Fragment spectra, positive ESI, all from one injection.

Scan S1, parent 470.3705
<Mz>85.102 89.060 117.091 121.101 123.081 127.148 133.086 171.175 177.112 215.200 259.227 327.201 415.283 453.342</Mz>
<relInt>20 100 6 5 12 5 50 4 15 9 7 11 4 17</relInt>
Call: Tentatively CCCCCCCCCOCCOCCOCCOCCOCCOCCOCCO (C23H48O8, [M+NH4]+). Class: Organooxygen compounds. Elutes at 391 s.
Chance of each structure for C23H48O8 [M+NH4]+: CCCCCCCCCOCCOCCOCCOCCOCCOCCOCCO 0.60; none of these 0.40
Fragment ions: m/z 453.342 C23H49O8+; m/z 327.201 C14H31O8+; m/z 215.200 C13H27O2+; m/z 177.112 C8H17O4+; m/z 171.175 C11H23O+; m/z 133.086 C6H13O3+; m/z 127.148 C9H19+; m/z 123.081 C8H11O+; m/z 121.101 C9H13+; m/z 117.091 C6H13O2+; m/z 89.060 C4H9O2+; m/z 85.102 C6H13+

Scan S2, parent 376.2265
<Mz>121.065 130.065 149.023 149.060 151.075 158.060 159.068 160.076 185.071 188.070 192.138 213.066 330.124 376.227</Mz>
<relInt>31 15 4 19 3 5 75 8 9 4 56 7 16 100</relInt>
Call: Ion formula probably C25H30NO2+. A better scan would help confirm this. Elutes at 359 s.
Fragment ions: m/z 376.227 precursor; m/z 192.138 C12H18NO+; m/z 188.070 C11H10NO2+; m/z 160.076 C10H10NO+; m/z 159.068 C10H9NO+•; m/z 158.060 C10H8NO+; m/z 151.075 C9H11O2+; m/z 149.060 C9H9O2+; m/z 130.065 C9H8N+; m/z 121.065 C8H9O+

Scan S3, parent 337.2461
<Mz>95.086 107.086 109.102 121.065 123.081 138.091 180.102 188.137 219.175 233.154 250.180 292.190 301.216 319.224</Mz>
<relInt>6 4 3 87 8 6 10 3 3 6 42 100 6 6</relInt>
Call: Fragments with one fitting formula: 123.081 C8H11O+, 121.065 C8H9O+, 95.086 C7H11+. No confident formula. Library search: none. Elutes at 384 s.

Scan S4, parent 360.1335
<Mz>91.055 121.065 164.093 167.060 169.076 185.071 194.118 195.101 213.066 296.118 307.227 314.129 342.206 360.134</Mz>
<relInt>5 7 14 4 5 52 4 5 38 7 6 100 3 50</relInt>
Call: Likely O=C(NC(Cc1ccccc1)C(=O)O)c1nccc2c1[nH]c1ccccc12 (C21H17N3O3, [M+H]+). Class: Carboxylic acids and derivatives. Elutes at 387 s.
Chance of each structure for C21H17N3O3 [M+H]+: O=C(NC(Cc1ccccc1)C(=O)O)c1nccc2c1[nH]c1ccccc12 0.72; none of these 0.28
Fragment ions: m/z 360.134 precursor; m/z 314.129 C20H16N3O+; m/z 296.118 C20H14N3+; m/z 213.066 C12H9N2O2+; m/z 185.071 C11H9N2O+; m/z 169.076 C11H9N2+ (*c1nccc2c1[nH]c1ccccc12); m/z 121.065 C8H9O+; m/z 91.055 C7H7+ benzyl/tropylium

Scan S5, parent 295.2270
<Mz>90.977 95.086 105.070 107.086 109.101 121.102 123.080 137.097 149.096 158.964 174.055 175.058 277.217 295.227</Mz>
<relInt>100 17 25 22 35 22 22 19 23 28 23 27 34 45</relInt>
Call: Composition C18H31O3+; not identified further. Elutes at 354 s.
Fragment ions: m/z 295.227 precursor; m/z 277.217 C18H29O2+; m/z 149.096 C10H13O+; m/z 137.097 C9H13O+; m/z 123.080 C8H11O+; m/z 121.102 C9H13+; m/z 109.101 C8H13+; m/z 107.086 C8H11+; m/z 105.070 C8H9+; m/z 95.086 C7H11+

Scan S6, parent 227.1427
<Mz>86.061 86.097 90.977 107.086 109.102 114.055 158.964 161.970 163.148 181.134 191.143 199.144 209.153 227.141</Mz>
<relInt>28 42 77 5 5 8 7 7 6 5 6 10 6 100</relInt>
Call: Fragments with one fitting formula: 163.148 C12H19+, 109.102 C8H13+, 107.086 C8H11+. No confident formula. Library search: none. Elutes at 354 s.

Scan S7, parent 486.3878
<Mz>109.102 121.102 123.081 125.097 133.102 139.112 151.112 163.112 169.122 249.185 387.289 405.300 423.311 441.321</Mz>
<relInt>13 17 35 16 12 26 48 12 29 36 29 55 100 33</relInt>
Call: Fragments with one fitting formula: 163.112 C11H15O+, 151.112 C10H15O+, 139.112 C9H15O+, 133.102 C10H13+, 125.097 C8H13O+, 123.081 C8H11O+, 121.102 C9H13+, 109.102 C8H13+. No confident formula. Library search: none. Elutes at 373 s.

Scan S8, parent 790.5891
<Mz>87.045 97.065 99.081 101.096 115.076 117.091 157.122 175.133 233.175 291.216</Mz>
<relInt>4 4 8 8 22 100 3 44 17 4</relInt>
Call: Likely CC(O)COC(C)COC(C)COC(C)COC(C)COC(C)COC(C)COC(C)COC(C)COC(C)COC(C)COC(C)COC(C)CO (C39H80O14, [M+NH4]+). Class: Organooxygen compounds. Elutes at 392 s.
Chance of each structure for C39H80O14 [M+NH4]+: CC(O)COC(C)COC(C)COC(C)COC(C)COC(C)COC(C)COC(C)COC(C)COC(C)COC(C)COC(C)COC(C)CO 0.76; none of these 0.24
Fragment ions: m/z 233.175 C12H25O4+; m/z 175.133 C9H19O3+; m/z 117.091 C6H13O2+; m/z 115.076 C6H11O2+; m/z 101.096 C6H13O+; m/z 99.081 C6H11O+; m/z 87.045 C4H7O2+

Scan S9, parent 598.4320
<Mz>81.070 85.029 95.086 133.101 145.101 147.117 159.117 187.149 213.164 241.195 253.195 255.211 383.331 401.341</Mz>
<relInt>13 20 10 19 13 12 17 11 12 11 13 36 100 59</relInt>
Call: C33H60NO8+; most likely C33H56O8 as [M+NH4]+. No structure assigned. Class: Steroids and steroid derivatives. Elutes at 360 s.
Fragment ions: m/z 401.341 C27H45O2+; m/z 255.211 C19H27+; m/z 253.195 C19H25+; m/z 241.195 C18H25+; m/z 213.164 C16H21+; m/z 187.149 C14H19+; m/z 159.117 C12H15+; m/z 147.117 C11H15+; m/z 145.101 C11H13+; m/z 133.101 C10H13+; m/z 95.086 C7H11+; m/z 85.029 C4H5O2+; m/z 81.070 C6H9+

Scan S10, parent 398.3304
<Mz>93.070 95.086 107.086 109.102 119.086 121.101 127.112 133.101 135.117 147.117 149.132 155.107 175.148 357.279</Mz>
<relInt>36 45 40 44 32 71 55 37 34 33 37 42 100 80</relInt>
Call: Fragments with one fitting formula: 155.107 C9H15O2+, 149.132 C11H17+, 147.117 C11H15+, 135.117 C10H15+, 133.101 C10H13+, 127.112 C8H15O+, 121.101 C9H13+, 119.086 C9H11+, 109.102 C8H13+, 107.086 C8H11+, 95.086 C7H11+, 93.070 C7H9+. No confident formula. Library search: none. Elutes at 393 s.

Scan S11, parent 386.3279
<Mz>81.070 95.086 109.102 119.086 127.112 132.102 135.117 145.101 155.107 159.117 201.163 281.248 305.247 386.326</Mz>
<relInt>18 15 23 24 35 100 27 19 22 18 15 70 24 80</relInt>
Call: Ion formula probably C22H44NO4+. A better scan would help confirm this. Elutes at 364 s.
Fragment ions: m/z 386.326 precursor; m/z 305.247 C20H33O2+; m/z 281.248 C18H33O2+; m/z 201.163 C15H21+; m/z 159.117 C12H15+; m/z 155.107 C9H15O2+; m/z 145.101 C11H13+; m/z 135.117 C10H15+; m/z 132.102 C6H14NO2+; m/z 127.112 C8H15O+; m/z 119.086 C9H11+; m/z 109.102 C8H13+; m/z 95.086 C7H11+; m/z 81.070 C6H9+

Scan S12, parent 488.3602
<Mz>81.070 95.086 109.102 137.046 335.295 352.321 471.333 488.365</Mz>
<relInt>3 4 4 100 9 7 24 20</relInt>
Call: Losses from the precursor: NH3 to 471.333. Fragments with one fitting formula: 137.046 C5H5N4O+. No confident formula. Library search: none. Elutes at 384 s.

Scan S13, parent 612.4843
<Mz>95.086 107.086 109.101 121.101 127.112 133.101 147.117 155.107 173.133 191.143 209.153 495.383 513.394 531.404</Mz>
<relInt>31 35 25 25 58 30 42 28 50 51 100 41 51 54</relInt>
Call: Tentative formulas, best first: C35H66NO7+ (score 0.81, explains 100%). If C35H66NO7+: main product ions: 531.404 C33H55O5+, 513.394 C33H53O4+, 495.383 C33H51O3+, 209.153 C13H21O2+, 191.143 C13H19O+, 173.133 C13H17+, 155.107 C9H15O2+, 147.117 C11H15+, 133.101 C10H13+, 127.112 C8H15O+, 121.101 C9H13+, 109.101 C8H13+, 107.086 C8H11+, 95.086 C7H11+. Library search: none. Elutes at 393 s.

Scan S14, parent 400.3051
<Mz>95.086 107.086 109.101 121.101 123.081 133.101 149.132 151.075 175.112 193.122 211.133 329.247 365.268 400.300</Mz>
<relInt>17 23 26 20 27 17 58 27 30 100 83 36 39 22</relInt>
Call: Ion formula probably C22H42NO5+. A better scan would help confirm this. Elutes at 380 s.
Fragment ions: m/z 365.268 C22H37O4+; m/z 329.247 C22H33O2+; m/z 211.133 C12H19O3+; m/z 193.122 C12H17O2+; m/z 175.112 C12H15O+; m/z 151.075 C9H11O2+; m/z 149.132 C11H17+; m/z 133.101 C10H13+; m/z 123.081 C8H11O+; m/z 121.101 C9H13+; m/z 109.101 C8H13+; m/z 107.086 C8H11+; m/z 95.086 C7H11+

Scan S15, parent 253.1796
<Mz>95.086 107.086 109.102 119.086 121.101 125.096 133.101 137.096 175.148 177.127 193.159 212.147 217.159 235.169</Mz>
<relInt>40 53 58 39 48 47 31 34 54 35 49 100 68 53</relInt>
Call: Losses from the precursor: H2O to 235.169, 2 H2O to 217.159, C2H4O2 to 193.159. Fragments with one fitting formula: 137.096 C9H13O+, 133.101 C10H13+, 125.096 C8H13O+, 121.101 C9H13+, 119.086 C9H11+, 109.102 C8H13+, 107.086 C8H11+, 95.086 C7H11+. No confident formula. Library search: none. Elutes at 367 s.

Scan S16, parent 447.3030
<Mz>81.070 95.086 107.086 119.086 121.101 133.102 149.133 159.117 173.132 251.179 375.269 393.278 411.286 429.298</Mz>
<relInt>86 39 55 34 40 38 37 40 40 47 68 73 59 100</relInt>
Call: Fragments with one fitting formula: 173.132 C13H17+, 159.117 C12H15+, 149.133 C11H17+, 133.102 C10H13+, 121.101 C9H13+, 119.086 C9H11+, 107.086 C8H11+, 95.086 C7H11+, 81.070 C6H9+. No confident formula. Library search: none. Elutes at 373 s.

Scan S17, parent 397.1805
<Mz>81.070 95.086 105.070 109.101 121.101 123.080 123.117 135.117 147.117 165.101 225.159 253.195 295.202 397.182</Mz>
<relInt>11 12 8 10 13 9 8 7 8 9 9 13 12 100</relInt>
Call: Ion formula probably C22H30NaO3S+. Another ion of the same compound would help confirm this. Elutes at 385 s.
Fragment ions: m/z 397.182 precursor; m/z 253.195 C19H25+; m/z 147.117 C11H15+; m/z 135.117 C10H15+; m/z 123.117 C9H15+; m/z 123.080 C8H11O+; m/z 121.101 C9H13+; m/z 109.101 C8H13+; m/z 105.070 C8H9+; m/z 95.086 C7H11+; m/z 81.070 C6H9+

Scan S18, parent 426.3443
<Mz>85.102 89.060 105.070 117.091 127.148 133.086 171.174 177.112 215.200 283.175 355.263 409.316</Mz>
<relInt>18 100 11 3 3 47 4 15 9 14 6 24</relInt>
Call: Tentatively CCCCCCCCCOCCOCCOCCOCCOCCOCCO (C21H44O7, [M+NH4]+). Class: Organooxygen compounds. Elutes at 389 s.
Chance of each structure for C21H44O7 [M+NH4]+: CCCCCCCCCOCCOCCOCCOCCOCCOCCO 0.64; none of these 0.36
Fragment ions: m/z 409.316 C21H45O7+; m/z 283.175 C12H27O7+; m/z 215.200 C13H27O2+; m/z 177.112 C8H17O4+; m/z 171.174 C11H23O+; m/z 133.086 C6H13O3+; m/z 105.070 C8H9+; m/z 89.060 C4H9O2+; m/z 85.102 C6H13+

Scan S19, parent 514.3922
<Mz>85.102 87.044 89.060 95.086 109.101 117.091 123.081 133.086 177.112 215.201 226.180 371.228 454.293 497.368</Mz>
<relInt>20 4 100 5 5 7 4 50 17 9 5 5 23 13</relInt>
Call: Tentatively CCCCCCCCCOCCOCCOCCOCCOCCOCCOCCOCCO (C25H52O9, [M+NH4]+). Class: Organooxygen compounds. Elutes at 391 s.
Chance of each structure for C25H52O9 [M+NH4]+: CCCCCCCCCOCCOCCOCCOCCOCCOCCOCCOCCO 0.62; none of these 0.38
Fragment ions: m/z 497.368 C25H53O9+; m/z 371.228 C16H35O9+; m/z 226.180 C13H24NO2+; m/z 215.201 C13H27O2+; m/z 177.112 C8H17O4+; m/z 133.086 C6H13O3+; m/z 117.091 C6H13O2+; m/z 109.101 C8H13+; m/z 95.086 C7H11+; m/z 89.060 C4H9O2+; m/z 87.044 C4H7O2+; m/z 85.102 C6H13+

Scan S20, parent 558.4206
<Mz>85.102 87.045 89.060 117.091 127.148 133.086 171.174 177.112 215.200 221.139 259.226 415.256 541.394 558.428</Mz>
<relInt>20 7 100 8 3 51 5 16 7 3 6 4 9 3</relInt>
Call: Tentatively CCCCCCCCCOCCOCCOCCOCCOCCOCCOCCOCCOCCO (C27H56O10, [M+NH4]+). Class: Organooxygen compounds. Elutes at 389 s.
Chance of each structure for C27H56O10 [M+NH4]+: CCCCCCCCCOCCOCCOCCOCCOCCOCCOCCOCCOCCO 0.70; none of these 0.30
Fragment ions: m/z 541.394 C27H57O10+; m/z 259.226 C15H31O3+; m/z 215.200 C13H27O2+; m/z 177.112 C8H17O4+; m/z 171.174 C11H23O+; m/z 133.086 C6H13O3+; m/z 117.091 C6H13O2+; m/z 89.060 C4H9O2+; m/z 87.045 C4H7O2+; m/z 85.102 C6H13+

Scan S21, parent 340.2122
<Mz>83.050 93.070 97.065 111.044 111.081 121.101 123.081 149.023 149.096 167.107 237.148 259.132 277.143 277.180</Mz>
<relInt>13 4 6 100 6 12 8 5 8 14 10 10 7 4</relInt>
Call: Ion formula probably C18H30NO5+. Elutes at 374 s.
Fragment ions: m/z 277.180 C17H25O3+; m/z 277.143 C16H21O4+; m/z 259.132 C16H19O3+; m/z 237.148 C14H21O3+; m/z 167.107 C10H15O2+; m/z 149.096 C10H13O+; m/z 149.023 C8H5O3+; m/z 123.081 C8H11O+; m/z 121.101 C9H13+; m/z 111.081 C7H11O+; m/z 111.044 C6H7O2+; m/z 97.065 C6H9O+; m/z 83.050 C5H7O+

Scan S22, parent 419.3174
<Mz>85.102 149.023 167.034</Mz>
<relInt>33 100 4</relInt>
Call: C26H43O4+; most likely C26H42O4 as [M+H]+. No structure assigned. Class: Benzene and substituted derivatives. Elutes at 379 s.
Chance of each structure for C26H42O4 [M+H]+: Diisononyl phthalate, CC(C)CCCCCCOC(=O)c1ccccc1C(=O)OCCCCCCC(C)C 0.30; Bis(3,5,5-trimethylhexyl) phthalate, CC(CCOC(=O)c1ccccc1C(=O)OCCC(C)CC(C)(C)C)CC(C)(C)C 0.06; Dinonyl phthalate, CCCCCCCCCOC(=O)c1ccccc1C(=O)OCCCCCCCCC 0.05; none of these 0.59
Fragment ions: m/z 149.023 C8H5O3+; m/z 85.102 C6H13+

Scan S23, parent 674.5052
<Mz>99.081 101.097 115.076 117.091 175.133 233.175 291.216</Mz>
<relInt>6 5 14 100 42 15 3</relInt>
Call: Likely PPG (11), CC(O)COC(C)COC(C)COC(C)COC(C)COC(C)COC(C)COC(C)COC(C)COC(C)COC(C)CO (C33H68O12, [M+NH4]+). Class: Organooxygen compounds. Elutes at 376 s.
Chance of each structure for C33H68O12 [M+NH4]+: PPG (11), CC(O)COC(C)COC(C)COC(C)COC(C)COC(C)COC(C)COC(C)COC(C)COC(C)COC(C)CO 0.71; none of these 0.29
Fragment ions: m/z 233.175 C12H25O4+; m/z 175.133 C9H19O3+; m/z 117.091 C6H13O2+; m/z 115.076 C6H11O2+; m/z 101.097 C6H13O+; m/z 99.081 C6H11O+

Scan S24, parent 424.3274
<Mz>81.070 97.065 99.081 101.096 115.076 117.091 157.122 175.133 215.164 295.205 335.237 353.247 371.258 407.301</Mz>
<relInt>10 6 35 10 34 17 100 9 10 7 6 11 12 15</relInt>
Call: Tentatively C=CCOCC(C)OCC(C)OCC(C)OCC(C)OCC(C)OCC(C)O (C21H42O7, [M+NH4]+). Class: Organooxygen compounds. Elutes at 370 s.
Chance of each structure for C21H42O7 [M+NH4]+: C=CCOCC(C)OCC(C)OCC(C)OCC(C)OCC(C)OCC(C)O 0.61; none of these 0.39
Fragment ions: m/z 407.301 C21H43O7+; m/z 215.164 C12H23O3+; m/z 175.133 C9H19O3+; m/z 157.122 C9H17O2+; m/z 117.091 C6H13O2+; m/z 115.076 C6H11O2+; m/z 101.096 C6H13O+; m/z 99.081 C6H11O+; m/z 97.065 C6H9O+; m/z 81.070 C6H9+

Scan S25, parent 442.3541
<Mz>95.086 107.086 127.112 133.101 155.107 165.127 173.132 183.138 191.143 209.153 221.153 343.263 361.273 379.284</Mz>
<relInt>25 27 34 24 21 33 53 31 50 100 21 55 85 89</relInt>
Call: Tentative formulas, best first: C25H48NO5+ (score 0.62, explains 100%). If C25H48NO5+: fragment formulas: 379.284 C23H39O4+, 361.273 C23H37O3+, 343.263 C23H35O2+, 221.153 C14H21O2+, 209.153 C13H21O2+, 191.143 C13H19O+, 183.138 C11H19O2+, 173.132 C13H17+, 165.127 C11H17O+, 155.107 C9H15O2+, 133.101 C10H13+, 127.112 C8H15O+, 107.086 C8H11+, 95.086 C7H11+. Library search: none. Elutes at 369 s.

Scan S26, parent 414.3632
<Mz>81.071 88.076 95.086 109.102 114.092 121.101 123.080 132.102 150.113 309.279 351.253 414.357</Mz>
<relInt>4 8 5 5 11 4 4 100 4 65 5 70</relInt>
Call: Fragments with one fitting formula: 132.102 C6H14NO2+, 114.092 C6H12NO+, 109.102 C8H13+, 88.076 C4H10NO+. No confident formula. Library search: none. Elutes at 384 s.

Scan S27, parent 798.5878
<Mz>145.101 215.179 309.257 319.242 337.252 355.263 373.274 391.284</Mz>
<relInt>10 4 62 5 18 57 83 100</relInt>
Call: [2M+NH4]+ of C24H38O4; probably 12-Ketolithocholic acid, CC(CCC(=O)O)C1CCC2C3CCC4CC(O)CCC4(C)C3CC(=O)C12C or a near isomer. Class: Steroids and steroid derivatives. Another ion of the same compound would help confirm this. Elutes at 380 s.
Fragment ions: m/z 391.284 C24H39O4+; m/z 373.274 C24H37O3+; m/z 355.263 C24H35O2+; m/z 337.252 C24H33O+; m/z 319.242 C24H31+; m/z 309.257 C23H33+; m/z 145.101 C11H13+

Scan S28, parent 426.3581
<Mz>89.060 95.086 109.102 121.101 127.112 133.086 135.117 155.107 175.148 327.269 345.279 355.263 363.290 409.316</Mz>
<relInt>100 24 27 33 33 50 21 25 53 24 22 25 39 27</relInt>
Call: Ion formula probably C25H48NO4+. Elutes at 393 s.
Chance of each structure for C25H44O4 [M+NH4]+: CCC1C(O)C2C3CCC(C(C)CCO)C3(C)CC(O)C2C2(C)CCC(O)CC12 0.14; none of these 0.86
Fragment ions: m/z 363.290 C23H39O3+; m/z 345.279 C23H37O2+; m/z 327.269 C23H35O+; m/z 175.148 C13H19+; m/z 155.107 C9H15O2+; m/z 135.117 C10H15+; m/z 127.112 C8H15O+; m/z 121.101 C9H13+; m/z 109.102 C8H13+; m/z 95.086 C7H11+

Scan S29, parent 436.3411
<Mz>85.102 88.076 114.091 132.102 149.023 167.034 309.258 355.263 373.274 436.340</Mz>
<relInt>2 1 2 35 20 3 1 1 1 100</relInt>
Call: Ion formula probably C26H46NO4+. A better scan would help confirm this. Elutes at 381 s.
Fragment ions: m/z 436.340 precursor; m/z 309.258 C23H33+; m/z 167.034 C8H7O4+; m/z 149.023 C8H5O3+; m/z 85.102 C6H13+

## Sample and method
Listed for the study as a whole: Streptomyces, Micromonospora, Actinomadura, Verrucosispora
MS platform: Q Exactive
Strain: PTE-039
Time: 7 days
Extract: ethyl acetate
Method: Q Exactive, C18, positive mode
Medium: medium A1
Material: bacterial culture crude extract
Project: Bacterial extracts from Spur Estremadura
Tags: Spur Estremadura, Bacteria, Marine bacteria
